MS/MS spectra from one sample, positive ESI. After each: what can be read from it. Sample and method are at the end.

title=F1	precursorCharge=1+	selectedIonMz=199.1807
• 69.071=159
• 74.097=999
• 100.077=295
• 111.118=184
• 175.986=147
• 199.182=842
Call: Low-mass fragments fit 111.118 C8H15+, 100.077 C5H10NO+. Retention 18.0 min.

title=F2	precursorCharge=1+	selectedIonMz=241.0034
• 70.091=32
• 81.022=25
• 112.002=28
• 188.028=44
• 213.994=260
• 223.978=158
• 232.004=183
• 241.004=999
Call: No confident match or formula. Retention 14.6 min.

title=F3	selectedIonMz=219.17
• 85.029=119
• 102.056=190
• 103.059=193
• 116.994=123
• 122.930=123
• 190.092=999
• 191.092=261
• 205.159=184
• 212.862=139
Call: Low-mass fragments fit 102.056 C4H8NO2+. Retention 14.1 min.

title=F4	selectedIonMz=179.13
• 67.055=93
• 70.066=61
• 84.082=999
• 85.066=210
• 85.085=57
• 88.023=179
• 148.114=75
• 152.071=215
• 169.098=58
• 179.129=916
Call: Low-mass fragments fit 84.082 C5H10N+. Often a marker: 84.082 (lysine or pipecolate immonium); isomers are possible. Retention 17.2 min.

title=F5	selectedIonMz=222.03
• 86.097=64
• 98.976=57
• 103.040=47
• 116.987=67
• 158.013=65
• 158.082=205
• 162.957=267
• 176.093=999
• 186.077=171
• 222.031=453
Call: Unassigned. Retention 16.5 min.

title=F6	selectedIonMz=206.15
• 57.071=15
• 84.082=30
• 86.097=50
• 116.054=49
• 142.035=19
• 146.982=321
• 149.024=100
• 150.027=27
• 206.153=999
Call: Low-mass fragments fit 86.097 C5H12N+, 84.082 C5H10N+. Often a marker: 86.097 (leucine or isoleucine immonium); isomers are possible. Retention 14.0 min.

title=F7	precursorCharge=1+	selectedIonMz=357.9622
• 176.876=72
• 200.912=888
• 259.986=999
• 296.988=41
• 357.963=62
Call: Reads as inorganic or metal-containing ion. Retention 15.0 min.

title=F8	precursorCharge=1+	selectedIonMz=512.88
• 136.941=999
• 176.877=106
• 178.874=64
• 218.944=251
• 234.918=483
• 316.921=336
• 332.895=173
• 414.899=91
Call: Reads as inorganic or metal-containing ion. Retention 15.8 min.

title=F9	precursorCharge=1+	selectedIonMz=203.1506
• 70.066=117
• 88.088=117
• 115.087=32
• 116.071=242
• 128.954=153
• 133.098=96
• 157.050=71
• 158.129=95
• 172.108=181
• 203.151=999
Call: Low-mass fragments fit 172.108 C7H14N3O2+, 158.129 C7H16N3O+, 133.098 C5H13N2O2+, 116.071 C5H10NO2+, 115.087 C5H11N2O+, 88.088 C3H10N3+. Retention 17.3 min.

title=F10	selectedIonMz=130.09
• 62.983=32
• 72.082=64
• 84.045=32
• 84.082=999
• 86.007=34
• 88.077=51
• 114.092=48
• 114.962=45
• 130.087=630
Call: No confident match or formula. Retention 18.0 min.

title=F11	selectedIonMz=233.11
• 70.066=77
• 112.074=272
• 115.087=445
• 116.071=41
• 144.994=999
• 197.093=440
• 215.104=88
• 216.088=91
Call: Low-mass fragments fit 70.066 C4H8N+. Retention 14.8 min.

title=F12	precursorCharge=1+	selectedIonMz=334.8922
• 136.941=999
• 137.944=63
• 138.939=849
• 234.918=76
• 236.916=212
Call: Reads as inorganic or metal-containing ion. Retention 15.1 min.

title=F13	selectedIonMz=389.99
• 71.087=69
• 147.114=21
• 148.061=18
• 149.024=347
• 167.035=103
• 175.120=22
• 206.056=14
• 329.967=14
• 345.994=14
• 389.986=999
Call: Low-mass fragments fit 148.061 C5H10NO4+, 147.114 C6H15N2O2+. Retention 14.4 min.

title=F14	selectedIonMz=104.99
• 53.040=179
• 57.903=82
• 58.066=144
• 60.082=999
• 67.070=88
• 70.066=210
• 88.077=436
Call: Unassigned. Retention 16.5 min.

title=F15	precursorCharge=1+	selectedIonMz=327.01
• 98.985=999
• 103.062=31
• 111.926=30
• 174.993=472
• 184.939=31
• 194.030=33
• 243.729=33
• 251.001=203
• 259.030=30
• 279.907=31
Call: No annotation. Retention 16.5 min.

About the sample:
Organism: Burkholderia_sp
Instrument: Q Exactive
Preparation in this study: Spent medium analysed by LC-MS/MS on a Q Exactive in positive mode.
Method: Q Exactive, positive mode, LC-MS/MS
Material: spent medium
Treatment: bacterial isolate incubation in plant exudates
Strain: URHA0054
Title: Avena isolates exudates uptake
Keywords: Avena, isolates, exudates, uptake
